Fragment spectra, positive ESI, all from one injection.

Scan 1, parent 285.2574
285.257,73[C21H33+ (precursor)] 253.138,17 227.128,11 203.180,26[C15H23+ loss of C6H10] 189.164,27[C14H21+ loss of C7H12] 175.148,25[C13H19+] 161.133,15[C12H17+] 149.133,28[C11H17+] 147.117,14[C11H15+] 135.117,25[C10H15+] 133.101,14[C10H13+] 123.117,16[C9H15+] 121.101,18[C9H13+] 109.101,28[C8H13+] 107.086,17[C8H11+] 97.101,17[C7H13+] 95.086,47[C7H11+] 93.070,13[C7H9+] 85.029,100 83.086,15[C6H11+] 81.070,32[C6H9+] 69.070,14[C5H9+]
Which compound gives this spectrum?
Composition C21H33+; not identified further. Elutes at 4.2 min.
Candidates, with the chance of each: pregnanediol, CC(O)C1CCC2C3CCC4CC(O)CCC4(C)C3CCC12C as [M+H-2H2O]+: 0.13; CC=C1CCC2C3CCC4CC(O)CCC4(C)C3CCC12C as [M+H-H2O]+: 0.03; none of these: 0.84

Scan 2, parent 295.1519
295.152,100[C14H24NaO5+ (precursor)] 277.216,17 277.180,27 259.169,64 249.185,20 241.159,15 235.170,24 231.175,43 217.159,37 199.149,15 175.112,20[C12H15O+] 161.096,27[C11H13O+] 147.081,16[C10H11O+] 133.101,24[C10H13+] 121.101,16[C9H13+] 119.086,21[C9H11+] 109.101,18[C8H13+] 107.086,16[C8H11+] 105.070,17[C8H9+] 95.086,23[C7H11+] 93.070,20[C7H9+] 81.070,26[C6H9+]
What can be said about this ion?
Tentative composition C14H24NaO5+. This ion alone may not settle the call. Elutes at 4.3 min.

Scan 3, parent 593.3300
468.250,4[C26H34N3O5+] 344.173,4 343.166,4[C19H23N2O4+] 304.173,3 303.170,47[C17H23N2O3+] 181.106,4 180.102,100[C10H14NO2+] 124.076,11[C7H10NO+]
What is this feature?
[M+H]+ of C33H44N4O6, probably Urobilinogen, CCC1=C(C)C(Cc2[nH]c(Cc3[nH]c(CC4NC(=O)C(C)=C4CC)c(C)c3CCC(=O)O)c(CCC(=O)O)c2C)NC1=O. Class: Tetrapyrroles and derivatives. Elutes at 4.4 min.
Candidates for C33H44N4O6 [M+H]+, with the chance of each: Urobilinogen, CCC1=C(C)C(Cc2[nH]c(Cc3[nH]c(CC4NC(=O)C(C)=C4CC)c(C)c3CCC(=O)O)c(CCC(=O)O)c2C)NC1=O: 0.70; CCC1=C(C)C(Cc2[nH]c(Cc3[nH]c(CC4NC(=O)C(CC)=C4C)c(C)c3CCC(=O)O)c(CCC(=O)O)c2C)NC1=O: 0.06; none of these: 0.24

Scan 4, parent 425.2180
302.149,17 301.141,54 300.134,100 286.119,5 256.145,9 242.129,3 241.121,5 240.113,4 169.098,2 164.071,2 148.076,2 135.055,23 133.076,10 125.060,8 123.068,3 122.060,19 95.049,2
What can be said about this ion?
Ranked ion formulas (unconfirmed): C23H29N4O4+ (score 0.27, explains 100%). By mass alone: 133.076 C8H9N2+, 125.060 C7H9O2+. Elutes at 4.2 min.

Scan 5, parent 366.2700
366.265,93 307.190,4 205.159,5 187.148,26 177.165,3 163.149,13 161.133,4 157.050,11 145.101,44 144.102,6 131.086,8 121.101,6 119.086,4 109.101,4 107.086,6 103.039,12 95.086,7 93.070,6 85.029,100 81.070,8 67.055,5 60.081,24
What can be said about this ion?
By mass alone: 163.149 C12H19+, 145.101 C11H13+, 144.102 C7H14NO2+, 131.086 C10H11+, 121.101 C9H13+, 107.086 C8H11+, 103.039 C4H7O3+, 95.086 C7H11+, 93.070 C7H9+, 85.029 C4H5O2+, 81.070 C6H9+, 60.081 C3H10N+. Commonly read as 85.029 (the acylcarnitine marker), though other structures fit. Elutes at 4.3 min.

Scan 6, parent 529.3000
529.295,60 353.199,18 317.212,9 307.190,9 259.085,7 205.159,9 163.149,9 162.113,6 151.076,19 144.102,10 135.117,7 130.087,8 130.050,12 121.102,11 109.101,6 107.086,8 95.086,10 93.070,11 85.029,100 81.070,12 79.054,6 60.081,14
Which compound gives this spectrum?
By mass alone: 163.149 C12H19+, 162.113 C7H16NO3+, 144.102 C7H14NO2+, 135.117 C10H15+, 130.087 C6H12NO2+, 130.050 C5H8NO3+, 121.102 C9H13+, 109.101 C8H13+, 107.086 C8H11+, 95.086 C7H11+, 93.070 C7H9+, 85.029 C4H5O2+, 81.070 C6H9+, 79.054 C6H7+, 60.081 C3H10N+. Commonly read as 85.029 (the acylcarnitine marker), though other structures fit. Elutes at 4.1 min.

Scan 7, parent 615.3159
615.317,13[C33H44N4NaO6+ (precursor)] 490.233,3 367.300,2 326.156,3 325.153,35 314.155,8 313.152,100 281.163,4 203.088,4 202.084,74[C10H13NNaO2+] 190.084,4[C9H13NNaO2+] 188.069,4 146.058,10[C7H9NNaO+] 117.091,2 59.050,5[C3H7O+]
Annotation?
[M+Na]+ of C33H44N4O6, probably Urobilinogen, CCC1=C(C)C(Cc2[nH]c(Cc3[nH]c(CC4NC(=O)C(C)=C4CC)c(C)c3CCC(=O)O)c(CCC(=O)O)c2C)NC1=O. Class: Tetrapyrroles and derivatives. Elutes at 4.4 min.
Candidates for C33H44N4O6 [M+Na]+, with the chance of each: Urobilinogen, CCC1=C(C)C(Cc2[nH]c(Cc3[nH]c(CC4NC(=O)C(C)=C4CC)c(C)c3CCC(=O)O)c(CCC(=O)O)c2C)NC1=O: 0.73; CCC1=C(C)C(Cc2[nH]c(Cc3[nH]c(CC4NC(=O)C(CC)=C4C)c(C)c3CCC(=O)O)c(CCC(=O)O)c2C)NC1=O: 0.08; none of these: 0.19

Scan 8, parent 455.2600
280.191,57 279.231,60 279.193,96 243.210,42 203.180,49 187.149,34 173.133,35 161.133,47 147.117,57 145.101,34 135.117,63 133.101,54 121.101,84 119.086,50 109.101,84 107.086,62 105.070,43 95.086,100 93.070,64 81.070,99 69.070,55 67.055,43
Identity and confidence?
Ranked ion formulas (unconfirmed): C19H39N2O10+ (score 0.17, explains 100%). By mass alone: 173.133 C13H17+, 161.133 C12H17+, 147.117 C11H15+, 145.101 C11H13+, 135.117 C10H15+, 133.101 C10H13+, 121.101 C9H13+, 119.086 C9H11+, 109.101 C8H13+, 107.086 C8H11+, 105.070 C8H9+, 95.086 C7H11+, 93.070 C7H9+, 81.070 C6H9+, 69.070 C5H9+, 67.055 C5H7+. Elutes at 4.2 min.

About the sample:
Organism or sample type: Homo sapiens
Mass spectrometer: Q Exactive
Study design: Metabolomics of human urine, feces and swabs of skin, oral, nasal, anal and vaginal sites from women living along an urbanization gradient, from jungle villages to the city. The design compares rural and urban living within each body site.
Material: urine
Method: C18 positive ESI, Q Exactive
Clinical group: healthy
Extract: methanol
Data set: Amerindians UrbanizationGradient
MassIVE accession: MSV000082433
